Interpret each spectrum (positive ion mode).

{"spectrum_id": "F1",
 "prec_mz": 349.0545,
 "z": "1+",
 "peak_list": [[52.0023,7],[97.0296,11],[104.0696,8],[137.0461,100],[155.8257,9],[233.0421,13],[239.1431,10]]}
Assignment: [M+H]+ of C10H13N4O8P; probably Inosine-5'-monophosphate, O=c1nc[nH]c2c1ncn2C1OC(COP(=O)(O)O)C(O)C1O or a near isomer. The spectrum may be mixed. tR 0.8 min. Energy setting: 30.
Candidates for C10H13N4O8P [M+H]+, with the chance of each: Inosine-5'-monophosphate, O=c1nc[nH]c2c1ncn2C1OC(COP(=O)(O)O)C(O)C1O: 31%; Inosine 2'-phosphate, O=c1nc[nH]c2c1ncn2C1OC(CO)C(O)C1OP(=O)(O)O: 3%; O=P(O)(O)OCC1OC(n2cnc3nc(O)ncc32)C(O)C1O: 3%; none of these: 63%

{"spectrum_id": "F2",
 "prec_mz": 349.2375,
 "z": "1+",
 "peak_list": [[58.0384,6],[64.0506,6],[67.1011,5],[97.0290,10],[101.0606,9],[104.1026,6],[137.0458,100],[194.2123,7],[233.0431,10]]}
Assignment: Unknown. The spectrum may be mixed. tR 0.8 min. Energy setting: 30.

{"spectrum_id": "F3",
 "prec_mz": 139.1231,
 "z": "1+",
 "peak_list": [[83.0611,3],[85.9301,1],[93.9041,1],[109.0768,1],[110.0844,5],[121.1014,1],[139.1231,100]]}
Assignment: Neutral losses: C4H8 to 83.0611. C8H15N2+; most likely C8H14N2 as [M+H]+. No structure assigned. tR 0.8 min. Energy setting: 30.

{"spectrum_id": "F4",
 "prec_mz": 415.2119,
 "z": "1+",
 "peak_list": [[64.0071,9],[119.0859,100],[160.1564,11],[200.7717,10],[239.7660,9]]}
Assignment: Ion formula probably C24H31O6+. tR 0.8 min. Energy setting: 30.
Candidates, with the chance of each: Schizandrin, COc1cc2c(c(OC)c1OC)-c1c(cc(OC)c(OC)c1OC)CC(C)(O)C(C)C2 as [M+H-H2O]+: 30%; Dimethyldibenzylidene sorbitol, Cc1ccc(C2OC3COC(c4ccc(C)c(C)c4)OC3C(C(O)CO)O2)cc1C as [M+H]+: 5%; none of these: 65%

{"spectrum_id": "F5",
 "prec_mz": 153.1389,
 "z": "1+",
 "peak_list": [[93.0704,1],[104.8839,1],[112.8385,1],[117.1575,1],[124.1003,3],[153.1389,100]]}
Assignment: Ion formula C9H17N2+; adduct and structure open. tR 0.9 min. Energy setting: 30.

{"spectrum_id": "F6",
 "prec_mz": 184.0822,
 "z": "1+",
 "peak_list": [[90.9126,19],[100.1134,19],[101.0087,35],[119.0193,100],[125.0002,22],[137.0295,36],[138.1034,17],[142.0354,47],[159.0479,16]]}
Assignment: Neutral losses: C3H6 to 142.0354. tR 0.9 min. Energy setting: 30.

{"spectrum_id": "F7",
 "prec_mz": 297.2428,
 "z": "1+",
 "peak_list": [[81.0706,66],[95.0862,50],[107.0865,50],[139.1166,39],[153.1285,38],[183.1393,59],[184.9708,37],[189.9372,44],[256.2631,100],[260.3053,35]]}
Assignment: C18H33O3+; most likely C18H32O3 as [M+H]+. No structure assigned. tR 0.9 min. Energy setting: 30.

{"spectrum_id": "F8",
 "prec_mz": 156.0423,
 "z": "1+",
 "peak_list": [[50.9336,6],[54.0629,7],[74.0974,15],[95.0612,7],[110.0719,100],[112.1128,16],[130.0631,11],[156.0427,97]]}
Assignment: Not annotated. tR 0.9 min. Energy setting: 30.

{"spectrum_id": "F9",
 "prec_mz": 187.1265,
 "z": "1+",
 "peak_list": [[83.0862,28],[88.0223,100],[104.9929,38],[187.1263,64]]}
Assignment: Tentatively 3-cyclohexyl-1,1-dimethylthiourea, CN(C)C(=S)NC1CCCCC1 or a related isomer (C9H18N2S, [M+H]+). tR 0.9 min. Energy setting: 30.
Candidates for C9H18N2S [M+H]+, with the chance of each: 3-cyclohexyl-1,1-dimethylthiourea, CN(C)C(=S)NC1CCCCC1: 46%; none of these: 54%

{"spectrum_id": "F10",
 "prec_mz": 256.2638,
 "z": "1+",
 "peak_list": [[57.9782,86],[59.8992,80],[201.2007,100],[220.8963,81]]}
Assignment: Ion formula probably C16H34NO+. Some main peaks are unassigned, so the spectrum may be mixed. The spectrum may be mixed. tR 0.9 min. Energy setting: 30.

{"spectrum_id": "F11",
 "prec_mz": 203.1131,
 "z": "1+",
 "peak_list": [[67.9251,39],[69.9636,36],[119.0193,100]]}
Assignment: Probably not a sample metabolite as such: magnesium adduct ion, MgC8H19O4+. A better scan would help confirm this. The spectrum may be mixed. tR 0.9 min. Energy setting: 30.

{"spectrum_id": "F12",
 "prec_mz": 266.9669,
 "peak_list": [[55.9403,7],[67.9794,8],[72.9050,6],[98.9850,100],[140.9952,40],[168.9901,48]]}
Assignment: Neutral losses: H3PO4 to 168.9901. [M+H]+ of C3H8O10P2; best candidate, uncertain: 2,3-Bisphosphoglyceric acid, O=C(O)C(COP(=O)(O)O)OP(=O)(O)O. tR 0.9 min. Energy setting: 30.
Candidates for C3H8O10P2 [M+H]+, with the chance of each: 2,3-Bisphosphoglyceric acid, O=C(O)C(COP(=O)(O)O)OP(=O)(O)O: 64%; 1,3-Bisphosphoglyceric acid, O=C(OP(=O)(O)O)C(O)COP(=O)(O)O: 9%; (1,2-dihydroxy-3-oxo-3-phosphonooxypropyl)phosphonic acid, O=C(OP(=O)(O)O)C(O)C(O)P(=O)(O)O: 3%; none of these: 24%

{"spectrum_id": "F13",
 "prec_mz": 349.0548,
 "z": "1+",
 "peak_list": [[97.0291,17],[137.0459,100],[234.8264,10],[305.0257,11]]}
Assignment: Likely Inosine-5'-monophosphate, O=c1nc[nH]c2c1ncn2C1OC(COP(=O)(O)O)C(O)C1O (C10H13N4O8P, [M+H]+). The spectrum may be mixed. tR 1.0 min. Energy setting: 30.
Candidates for C10H13N4O8P [M+H]+, with the chance of each: Inosine-5'-monophosphate, O=c1nc[nH]c2c1ncn2C1OC(COP(=O)(O)O)C(O)C1O: 87%; none of these: 13%

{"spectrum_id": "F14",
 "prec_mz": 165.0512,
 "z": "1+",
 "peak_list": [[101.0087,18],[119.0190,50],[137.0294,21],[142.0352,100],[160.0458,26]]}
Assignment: Probably not a sample metabolite as such: magnesium adduct ion, MgC6H9N2O2+. tR 1.0 min. Energy setting: 30.

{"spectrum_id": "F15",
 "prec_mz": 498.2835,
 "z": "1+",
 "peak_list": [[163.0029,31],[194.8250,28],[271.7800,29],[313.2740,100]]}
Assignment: Ion formula probably C22H45NO9P+. tR 1.0 min. Energy setting: 30.

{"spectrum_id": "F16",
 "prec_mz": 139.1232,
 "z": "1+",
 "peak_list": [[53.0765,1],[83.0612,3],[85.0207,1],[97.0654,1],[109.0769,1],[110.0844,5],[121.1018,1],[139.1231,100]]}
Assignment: Neutral losses: C4H8 to 83.0612. C8H15N2+; most likely C8H14N2 as [M+H]+. No structure assigned. tR 1.0 min. Energy setting: 30.

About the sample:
Organism or sample type: Homo sapiens
Mass spectrometer: Thermo Q Exactive Orbitrap
Extract: methanol
Clinical group: healthy control
Material: whole blood
Method: reversed-phase C18, positive mode
Run details: disease state: Healthy control; sample source: Whole blood
Project: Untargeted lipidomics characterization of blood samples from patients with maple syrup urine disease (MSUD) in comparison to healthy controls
